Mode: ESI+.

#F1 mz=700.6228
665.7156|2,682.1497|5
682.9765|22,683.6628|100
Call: Tentative composition C42H86NO4S+. Another ion of the same compound would help confirm this. Much of the strong signal is not assigned to this ion. Retention time: 70.3 min.

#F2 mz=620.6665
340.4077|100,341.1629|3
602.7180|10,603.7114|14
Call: Tentative composition C42H86NO+. A better scan would help confirm this. Retention time: 70.4 min.

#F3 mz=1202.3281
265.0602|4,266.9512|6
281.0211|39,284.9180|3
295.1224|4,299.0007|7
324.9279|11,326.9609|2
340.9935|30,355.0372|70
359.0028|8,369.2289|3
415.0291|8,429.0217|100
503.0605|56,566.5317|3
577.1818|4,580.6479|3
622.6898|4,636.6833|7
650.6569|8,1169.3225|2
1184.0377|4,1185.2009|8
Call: Reads as siloxane background ion. A better scan would help confirm this. Retention time: 70.4 min.

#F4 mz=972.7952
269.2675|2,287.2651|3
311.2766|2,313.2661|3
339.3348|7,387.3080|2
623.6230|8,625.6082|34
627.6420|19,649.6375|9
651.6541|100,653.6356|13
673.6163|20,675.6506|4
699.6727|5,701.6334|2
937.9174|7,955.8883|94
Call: Tentative composition C63H106NO6+. Retention time: 70.5 min.

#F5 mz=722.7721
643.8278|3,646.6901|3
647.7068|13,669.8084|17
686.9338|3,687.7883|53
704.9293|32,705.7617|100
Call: Tentative composition C48H100NO2+. A better scan would help confirm this. Much of the strong signal is not assigned to this ion. Retention time: 70.6 min.

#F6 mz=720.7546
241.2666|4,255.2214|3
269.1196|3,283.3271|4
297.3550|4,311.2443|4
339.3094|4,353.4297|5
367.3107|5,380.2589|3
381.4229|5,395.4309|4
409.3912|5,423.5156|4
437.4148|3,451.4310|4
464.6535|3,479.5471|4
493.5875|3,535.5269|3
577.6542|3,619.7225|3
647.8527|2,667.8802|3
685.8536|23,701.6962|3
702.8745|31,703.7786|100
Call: Tentative composition C48H98NO2+. A better scan would help confirm this. Much of the strong signal is not assigned to this ion. Retention time: 70.6 min.

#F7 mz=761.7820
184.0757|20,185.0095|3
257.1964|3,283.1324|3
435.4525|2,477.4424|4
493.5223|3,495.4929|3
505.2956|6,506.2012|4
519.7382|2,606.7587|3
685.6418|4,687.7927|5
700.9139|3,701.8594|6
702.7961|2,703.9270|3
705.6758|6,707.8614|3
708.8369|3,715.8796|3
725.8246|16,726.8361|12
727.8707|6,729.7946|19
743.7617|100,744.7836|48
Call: Tentative composition C50H101N2O2+. Another ion of the same compound would help confirm this. Retention time: 70.8 min.

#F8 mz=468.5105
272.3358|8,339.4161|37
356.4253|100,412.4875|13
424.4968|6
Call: Composition C31H66NO+; not identified further. A better scan would help confirm this. Retention time: 71.0 min.

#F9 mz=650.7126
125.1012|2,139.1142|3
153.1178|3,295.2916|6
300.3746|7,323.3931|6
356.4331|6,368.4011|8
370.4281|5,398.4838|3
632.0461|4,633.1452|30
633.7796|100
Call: Tentative composition C44H92NO+. A better scan would help confirm this. Retention time: 71.0 min.

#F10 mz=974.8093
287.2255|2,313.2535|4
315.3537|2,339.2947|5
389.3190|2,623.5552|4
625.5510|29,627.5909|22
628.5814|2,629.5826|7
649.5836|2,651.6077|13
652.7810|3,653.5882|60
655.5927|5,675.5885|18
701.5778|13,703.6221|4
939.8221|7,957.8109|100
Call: Tentative composition C63H108NO6+. A better scan would help confirm this. Retention time: 71.0 min.
Peak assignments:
  623.5552 = C39H75O5+
  625.5510 = C42H73O3+
  627.5909 = C39H79O5+
  629.5826 = C42H77O3+
  653.5882 = C47H75N+•
  675.5885 = C43H79O5+
  957.8109 = C63H107NO5+•

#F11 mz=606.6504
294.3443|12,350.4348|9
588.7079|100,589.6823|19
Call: Reads as inorganic or metal-containing ion. A better scan would help confirm this. Retention time: 71.1 min.

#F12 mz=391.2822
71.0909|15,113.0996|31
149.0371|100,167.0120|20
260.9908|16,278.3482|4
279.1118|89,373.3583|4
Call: Tentative composition C24H39O4+. Much of the strong signal is not assigned to this ion. Retention time: 71.1 min.

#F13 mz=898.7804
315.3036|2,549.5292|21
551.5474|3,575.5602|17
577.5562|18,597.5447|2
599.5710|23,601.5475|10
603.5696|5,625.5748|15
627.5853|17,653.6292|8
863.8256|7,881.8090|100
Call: Tentative composition C57H104NO6+. Retention time: 71.2 min.

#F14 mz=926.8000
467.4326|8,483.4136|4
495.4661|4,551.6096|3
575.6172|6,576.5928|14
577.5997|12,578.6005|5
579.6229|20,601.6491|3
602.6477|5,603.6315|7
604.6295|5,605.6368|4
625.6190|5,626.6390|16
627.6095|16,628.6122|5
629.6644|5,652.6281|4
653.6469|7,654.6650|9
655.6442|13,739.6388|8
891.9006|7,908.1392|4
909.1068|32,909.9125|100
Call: Tentative composition C59H106NO6+. What was isolated is the M+2 isotope of that ion. Retention time: 71.2 min.

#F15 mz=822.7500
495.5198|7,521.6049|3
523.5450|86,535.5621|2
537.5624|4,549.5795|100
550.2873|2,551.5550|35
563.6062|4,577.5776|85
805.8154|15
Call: Tentative composition C51H100NO6+. Retention time: 71.3 min.

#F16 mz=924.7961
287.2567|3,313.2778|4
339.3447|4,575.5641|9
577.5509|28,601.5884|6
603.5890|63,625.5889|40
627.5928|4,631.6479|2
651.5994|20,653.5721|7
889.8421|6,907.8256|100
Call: Tentative composition C59H106NO6+. Retention time: 71.3 min.

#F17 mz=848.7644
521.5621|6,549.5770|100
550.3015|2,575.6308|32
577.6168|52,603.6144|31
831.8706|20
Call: Tentative composition C53H102NO6+. Retention time: 71.3 min.

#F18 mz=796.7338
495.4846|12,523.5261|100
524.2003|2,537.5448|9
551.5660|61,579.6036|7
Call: Composition C49H98NO6+; not identified further. A better scan would help confirm this. Retention time: 71.4 min.

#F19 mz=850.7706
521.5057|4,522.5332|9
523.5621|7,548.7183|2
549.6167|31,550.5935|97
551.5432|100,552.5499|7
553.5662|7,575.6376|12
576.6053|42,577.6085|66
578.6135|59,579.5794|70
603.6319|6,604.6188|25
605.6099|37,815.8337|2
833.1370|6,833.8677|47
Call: Tentative composition C53H102NO6+. What was isolated is the M+2 isotope of that ion. Retention time: 71.4 min.

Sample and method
Species: Homo sapiens
Instrument: LTQ Orbitrap Velos
Study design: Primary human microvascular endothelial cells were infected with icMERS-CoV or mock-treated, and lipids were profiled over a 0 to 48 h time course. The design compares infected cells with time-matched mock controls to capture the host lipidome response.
Time: 48 h
Material: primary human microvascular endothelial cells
Treatment: icMERS-CoV infection
Extract: MPLEx chloroform phase (lipids)
Method: lipidomics, positive mode, HSS T3 column, LTQ Orbitrap Velos
Title: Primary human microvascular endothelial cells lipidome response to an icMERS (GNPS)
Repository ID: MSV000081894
